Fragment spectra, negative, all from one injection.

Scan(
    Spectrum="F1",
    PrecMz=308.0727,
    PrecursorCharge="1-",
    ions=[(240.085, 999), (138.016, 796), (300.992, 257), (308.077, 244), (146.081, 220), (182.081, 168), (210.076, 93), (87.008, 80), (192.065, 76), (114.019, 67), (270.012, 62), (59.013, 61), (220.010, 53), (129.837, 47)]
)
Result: Not annotated. RT 5.0 min. Energy setting: 40.

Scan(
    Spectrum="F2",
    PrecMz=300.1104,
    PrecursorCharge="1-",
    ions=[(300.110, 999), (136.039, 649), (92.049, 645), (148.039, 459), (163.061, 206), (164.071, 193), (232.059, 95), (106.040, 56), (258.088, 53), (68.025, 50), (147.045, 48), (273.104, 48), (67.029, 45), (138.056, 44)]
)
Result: Unassigned. RT 5.0 min. Energy setting: 40.

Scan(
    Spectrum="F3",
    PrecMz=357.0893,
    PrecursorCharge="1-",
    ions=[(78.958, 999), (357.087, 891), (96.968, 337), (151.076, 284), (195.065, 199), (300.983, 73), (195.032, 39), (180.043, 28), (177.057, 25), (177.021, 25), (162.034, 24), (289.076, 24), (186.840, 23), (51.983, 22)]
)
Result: Best ion formula, uncertain: C11H22N2O7PS-. Estimated probability 0.87. RT 5.0 min. Energy setting: 40.
Peak assignments: m/z 357.087 precursor | m/z 195.065 C10H11O4- | m/z 151.076 C9H11O2- | m/z 96.968 H2O4P- | m/z 78.958 O3P-

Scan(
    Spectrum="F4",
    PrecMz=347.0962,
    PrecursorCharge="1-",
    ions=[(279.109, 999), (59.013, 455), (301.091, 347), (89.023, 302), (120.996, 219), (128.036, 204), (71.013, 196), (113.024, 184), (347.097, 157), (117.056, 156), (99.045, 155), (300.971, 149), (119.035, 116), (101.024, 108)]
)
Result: The ion is C12H20NaO10-. This ion alone may not settle the call. RT 5.0 min. Energy setting: 40.

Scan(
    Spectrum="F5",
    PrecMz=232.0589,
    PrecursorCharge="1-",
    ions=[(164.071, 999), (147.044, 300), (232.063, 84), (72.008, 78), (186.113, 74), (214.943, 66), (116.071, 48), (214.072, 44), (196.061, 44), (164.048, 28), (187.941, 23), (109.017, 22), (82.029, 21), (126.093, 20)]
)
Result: Likely Phenylalanine, NC(Cc1ccccc1)C(=O)O (C9H11NO2, [M-H+HCOONa]-). Likely class: Carboxylic acids and derivatives. This ion alone may not settle the call. Estimated probability 0.86. RT 5.0 min. Energy setting: 40.
Peak assignments: m/z 196.061 C9H10NO4- (loss of CHNa) | m/z 164.071 C9H10NO2- (loss of CHNaO2) | m/z 147.044 C9H7O2- from *C(Cc1ccccc1)C(=O)O | m/z 72.008 C2H2NO2-

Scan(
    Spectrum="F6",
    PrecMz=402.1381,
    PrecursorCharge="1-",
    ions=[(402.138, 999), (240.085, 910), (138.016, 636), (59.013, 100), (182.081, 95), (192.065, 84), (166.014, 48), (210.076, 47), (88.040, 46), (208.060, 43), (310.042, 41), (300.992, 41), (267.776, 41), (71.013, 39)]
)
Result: Unassigned. RT 5.0 min. Energy setting: 40.

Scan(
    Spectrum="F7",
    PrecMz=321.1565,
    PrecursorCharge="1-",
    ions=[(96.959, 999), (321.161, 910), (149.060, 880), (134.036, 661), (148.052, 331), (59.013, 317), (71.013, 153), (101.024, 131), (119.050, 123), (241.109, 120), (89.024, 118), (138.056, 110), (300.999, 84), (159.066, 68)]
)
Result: No confident match or formula. The spectrum may be mixed. RT 5.0 min. Energy setting: 40.

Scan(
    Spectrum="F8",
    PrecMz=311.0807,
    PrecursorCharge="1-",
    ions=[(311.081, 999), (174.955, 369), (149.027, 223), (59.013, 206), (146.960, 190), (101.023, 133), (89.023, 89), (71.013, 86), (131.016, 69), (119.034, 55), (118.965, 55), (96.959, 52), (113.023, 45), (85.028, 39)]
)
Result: Losses from the precursor: C6H10O5 to 149.027, C6H12O6 to 131.016. RT 5.1 min. Energy setting: 40.

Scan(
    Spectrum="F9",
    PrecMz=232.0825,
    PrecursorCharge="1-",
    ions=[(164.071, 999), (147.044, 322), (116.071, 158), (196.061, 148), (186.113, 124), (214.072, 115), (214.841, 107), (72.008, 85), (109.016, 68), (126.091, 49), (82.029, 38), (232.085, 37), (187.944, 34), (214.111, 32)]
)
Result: The ion is C9H14NO6-. The spectrum may be mixed. RT 5.1 min. Energy setting: 40.

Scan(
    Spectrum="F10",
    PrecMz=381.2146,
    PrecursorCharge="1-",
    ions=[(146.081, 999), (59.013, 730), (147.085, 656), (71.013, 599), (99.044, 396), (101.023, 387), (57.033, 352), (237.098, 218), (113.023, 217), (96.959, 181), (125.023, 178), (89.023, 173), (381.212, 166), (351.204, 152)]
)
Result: Unknown. The spectrum may be mixed. RT 5.1 min. Energy setting: 40.

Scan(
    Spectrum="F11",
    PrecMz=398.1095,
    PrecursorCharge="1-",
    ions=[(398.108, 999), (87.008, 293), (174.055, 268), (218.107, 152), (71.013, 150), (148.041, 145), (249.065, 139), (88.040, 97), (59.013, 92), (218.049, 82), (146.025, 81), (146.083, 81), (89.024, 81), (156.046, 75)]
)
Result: The ion is C17H20NO10-. RT 5.1 min. Energy setting: 40.

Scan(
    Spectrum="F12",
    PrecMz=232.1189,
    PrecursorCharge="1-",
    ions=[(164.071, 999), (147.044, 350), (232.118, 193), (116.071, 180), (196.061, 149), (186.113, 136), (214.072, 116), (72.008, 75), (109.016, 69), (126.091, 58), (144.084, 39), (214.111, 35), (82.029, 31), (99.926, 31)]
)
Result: Best ion formula, uncertain: C10H18NO5-. Estimated probability 0.84. The spectrum may be mixed. RT 5.1 min. Energy setting: 40.
Peak assignments: m/z 232.118 precursor | m/z 186.113 C9H16NO3- (loss of CH2O2) | m/z 164.071 C9H10NO2- (loss of CH8O3) | m/z 147.044 C9H7O2- (loss of CH11NO3) | m/z 126.091 C7H12NO- | m/z 116.071 C5H10NO2- | m/z 72.008 C2H2NO2-

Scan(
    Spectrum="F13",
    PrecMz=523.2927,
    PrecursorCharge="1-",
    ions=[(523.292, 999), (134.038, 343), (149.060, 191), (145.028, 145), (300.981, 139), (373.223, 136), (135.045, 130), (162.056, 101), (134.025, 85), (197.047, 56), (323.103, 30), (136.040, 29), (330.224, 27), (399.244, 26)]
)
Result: Unknown. RT 5.1 min. Energy setting: 40.

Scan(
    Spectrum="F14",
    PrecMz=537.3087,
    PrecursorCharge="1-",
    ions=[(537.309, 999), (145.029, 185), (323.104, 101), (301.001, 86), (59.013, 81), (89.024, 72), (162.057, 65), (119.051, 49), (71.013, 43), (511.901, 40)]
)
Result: No annotation. RT 5.1 min. Energy setting: 40.

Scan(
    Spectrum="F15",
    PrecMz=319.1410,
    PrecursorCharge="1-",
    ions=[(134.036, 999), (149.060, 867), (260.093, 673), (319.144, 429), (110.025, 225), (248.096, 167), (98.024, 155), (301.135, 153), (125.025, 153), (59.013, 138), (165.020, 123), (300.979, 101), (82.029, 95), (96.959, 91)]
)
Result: No confident match or formula. The spectrum may be mixed. RT 5.1 min. Energy setting: 40.

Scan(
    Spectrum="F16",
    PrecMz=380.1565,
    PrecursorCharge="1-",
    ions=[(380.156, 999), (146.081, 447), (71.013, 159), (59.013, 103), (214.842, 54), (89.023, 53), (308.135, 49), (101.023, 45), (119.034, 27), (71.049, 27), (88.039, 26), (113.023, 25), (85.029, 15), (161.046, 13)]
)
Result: No annotation. RT 5.1 min. Energy setting: 40.

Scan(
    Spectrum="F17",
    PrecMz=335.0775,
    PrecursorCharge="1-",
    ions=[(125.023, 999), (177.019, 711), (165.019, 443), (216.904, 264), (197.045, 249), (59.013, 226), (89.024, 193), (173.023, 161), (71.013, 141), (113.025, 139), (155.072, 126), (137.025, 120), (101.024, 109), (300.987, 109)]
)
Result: Best ion formula, uncertain: C16H15O8-. Estimated probability 0.67. The spectrum may be mixed. RT 5.1 min. Energy setting: 40.
Peak assignments: m/z 197.045 C9H9O5- | m/z 177.019 C9H5O4- | m/z 165.019 C8H5O4- | m/z 125.023 C6H5O3- | m/z 113.025 C5H5O3- | m/z 101.024 C4H5O3- | m/z 89.024 C3H5O3- | m/z 71.013 C3H3O2- | m/z 59.013 C2H3O2-

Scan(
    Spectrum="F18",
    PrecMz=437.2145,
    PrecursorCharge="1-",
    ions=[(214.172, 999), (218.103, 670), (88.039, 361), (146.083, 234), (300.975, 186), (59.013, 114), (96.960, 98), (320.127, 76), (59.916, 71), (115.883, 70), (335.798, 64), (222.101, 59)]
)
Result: Best ion formula, uncertain: C18H33N2O10-. RT 5.1 min. Energy setting: 40.

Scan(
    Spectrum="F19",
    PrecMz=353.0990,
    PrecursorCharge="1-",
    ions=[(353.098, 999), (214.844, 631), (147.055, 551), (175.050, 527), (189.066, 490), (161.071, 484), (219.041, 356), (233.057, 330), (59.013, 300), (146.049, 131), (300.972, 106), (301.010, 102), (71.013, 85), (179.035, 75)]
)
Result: The ion is C15H17N2O8-. Likely class: Diazanaphthalenes. Estimated probability 0.95. RT 5.1 min. Energy setting: 40.
Peak assignments: m/z 353.098 precursor | m/z 219.041 C10H7N2O4- | m/z 189.066 C10H9N2O2- | m/z 175.050 C9H7N2O2- | m/z 161.071 C9H9N2O- | m/z 147.055 C8H7N2O- | m/z 71.013 C3H3O2- | m/z 59.013 C2H3O2-

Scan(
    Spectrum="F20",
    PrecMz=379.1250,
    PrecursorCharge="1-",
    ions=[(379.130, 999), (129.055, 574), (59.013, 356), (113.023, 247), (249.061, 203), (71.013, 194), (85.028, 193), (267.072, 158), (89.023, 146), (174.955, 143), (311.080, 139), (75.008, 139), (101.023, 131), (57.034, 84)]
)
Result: No confident match or formula. RT 5.1 min. Energy setting: 40.

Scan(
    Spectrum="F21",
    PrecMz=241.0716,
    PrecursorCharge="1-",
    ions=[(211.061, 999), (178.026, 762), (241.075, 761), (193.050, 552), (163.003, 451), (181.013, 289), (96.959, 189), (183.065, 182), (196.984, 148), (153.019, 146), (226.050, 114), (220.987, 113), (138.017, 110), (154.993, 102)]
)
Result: Losses from the precursor: CH2O to 211.061. RT 5.1 min. Energy setting: 40.

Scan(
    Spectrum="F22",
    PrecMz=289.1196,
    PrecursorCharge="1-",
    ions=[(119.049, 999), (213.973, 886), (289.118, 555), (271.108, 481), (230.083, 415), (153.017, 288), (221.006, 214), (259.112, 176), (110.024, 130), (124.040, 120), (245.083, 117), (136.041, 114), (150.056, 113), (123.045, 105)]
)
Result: Best ion formula, uncertain: C15H17N2O4-. This ion alone may not settle the call. The spectrum may be mixed. RT 5.1 min. Energy setting: 40.

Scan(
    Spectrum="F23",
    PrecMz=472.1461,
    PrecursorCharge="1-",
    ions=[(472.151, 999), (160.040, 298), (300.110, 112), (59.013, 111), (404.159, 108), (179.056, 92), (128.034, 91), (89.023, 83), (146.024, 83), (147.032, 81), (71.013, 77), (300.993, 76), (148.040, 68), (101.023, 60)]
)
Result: Losses from the precursor: C12H20O10 to 148.040. RT 5.1 min. Energy setting: 40.

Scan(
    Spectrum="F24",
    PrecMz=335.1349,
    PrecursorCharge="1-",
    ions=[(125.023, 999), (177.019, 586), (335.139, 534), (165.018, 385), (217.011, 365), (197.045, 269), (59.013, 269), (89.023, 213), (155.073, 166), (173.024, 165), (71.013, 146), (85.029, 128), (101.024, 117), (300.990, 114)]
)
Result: Unassigned. The spectrum may be mixed. RT 5.1 min. Energy setting: 40.

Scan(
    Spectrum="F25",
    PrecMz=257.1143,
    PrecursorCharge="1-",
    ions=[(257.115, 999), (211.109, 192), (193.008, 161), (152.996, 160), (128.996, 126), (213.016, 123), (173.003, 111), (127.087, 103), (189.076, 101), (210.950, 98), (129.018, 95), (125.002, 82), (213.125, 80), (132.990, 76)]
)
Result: No confident match or formula. The spectrum may be mixed. RT 5.1 min. Energy setting: 40.

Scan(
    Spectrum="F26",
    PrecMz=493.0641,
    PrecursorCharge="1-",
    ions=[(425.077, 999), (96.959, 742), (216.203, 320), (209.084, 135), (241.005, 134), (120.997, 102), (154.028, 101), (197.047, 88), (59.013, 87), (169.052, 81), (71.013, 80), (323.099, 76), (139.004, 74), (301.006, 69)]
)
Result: Unknown. The spectrum may be mixed. RT 5.1 min. Energy setting: 40.

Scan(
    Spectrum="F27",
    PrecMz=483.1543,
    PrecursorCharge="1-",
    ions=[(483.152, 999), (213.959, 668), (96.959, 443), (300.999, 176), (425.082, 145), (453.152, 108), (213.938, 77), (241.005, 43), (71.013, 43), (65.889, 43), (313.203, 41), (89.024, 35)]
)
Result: Unassigned. RT 5.1 min. Energy setting: 40.

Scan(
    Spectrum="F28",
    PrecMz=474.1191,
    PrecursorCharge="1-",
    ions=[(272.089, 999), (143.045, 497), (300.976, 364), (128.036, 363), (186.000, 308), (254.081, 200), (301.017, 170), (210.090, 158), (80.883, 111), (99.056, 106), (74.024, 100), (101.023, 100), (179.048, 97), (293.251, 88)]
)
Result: Best ion formula, uncertain: C18H24N3O10S-. Estimated probability 0.64. RT 5.1 min. Energy setting: 40.
Peak assignments: m/z 300.976 C9H5N2O8S- | m/z 272.089 C12H16O7-• | m/z 210.090 C6H16N3O3S- | m/z 179.048 C5H11N2O3S- | m/z 143.045 C5H7N2O3- | m/z 101.023 C4H5O3- | m/z 99.056 C4H7N2O- | m/z 74.024 C2H4NO2-
Chance of each structure for C18H25N3O10S [M-H]-: NC(CCC(=O)NC(CSc1cc(CCOO)cc(O)c1O)C(=O)NCC(=O)O)C(=O)O (in silico) 0.14 | something else 0.86

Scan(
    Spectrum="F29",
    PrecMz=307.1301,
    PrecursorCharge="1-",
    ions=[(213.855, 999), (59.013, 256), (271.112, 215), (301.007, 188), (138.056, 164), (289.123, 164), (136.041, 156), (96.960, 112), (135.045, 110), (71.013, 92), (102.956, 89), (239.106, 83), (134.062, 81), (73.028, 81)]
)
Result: No confident match or formula. The spectrum may be mixed. RT 5.1 min. Energy setting: 40.

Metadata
Organism or sample type: Triticum aestivum
Instrument: Thermo Q Exactive HF-X Orbitrap
Preparation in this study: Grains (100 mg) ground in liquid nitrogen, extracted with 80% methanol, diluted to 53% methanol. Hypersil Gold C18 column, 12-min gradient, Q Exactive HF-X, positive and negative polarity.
Sample metadata: material: grain; method: negative polarity, C18; extract: 80% methanol; strain: Zhoumai 22; sample source: wheat grains
Project: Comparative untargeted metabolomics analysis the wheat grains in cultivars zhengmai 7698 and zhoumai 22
